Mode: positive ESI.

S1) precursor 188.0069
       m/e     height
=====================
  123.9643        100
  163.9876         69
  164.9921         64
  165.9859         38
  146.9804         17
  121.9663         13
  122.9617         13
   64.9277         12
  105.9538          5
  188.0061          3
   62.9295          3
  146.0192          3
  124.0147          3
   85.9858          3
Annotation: Likely inorganic or metal-containing ion. Estimated probability 0.80. Eluted at 300 s.

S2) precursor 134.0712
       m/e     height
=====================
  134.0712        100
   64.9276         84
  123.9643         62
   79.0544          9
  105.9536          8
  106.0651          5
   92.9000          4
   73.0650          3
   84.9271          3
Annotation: Composition C7H8N3+; not identified further. Much of the strong signal is not assigned to this ion. Eluted at 301 s.

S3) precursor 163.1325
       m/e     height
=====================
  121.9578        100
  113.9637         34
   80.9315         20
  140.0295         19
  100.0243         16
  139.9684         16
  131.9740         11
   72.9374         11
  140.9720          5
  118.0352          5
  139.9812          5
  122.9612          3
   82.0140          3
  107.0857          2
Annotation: Tentative composition C8H19O3+. This spectrum alone may not be enough to confirm it. Much of the strong signal is not assigned to this ion. Eluted at 296 s.

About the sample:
Instrument: Q Exactive
Method: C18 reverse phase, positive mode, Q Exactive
Material: standard mix
Run type: standard
Study: CMI - SEED - Cecum Metabolomics
Accession: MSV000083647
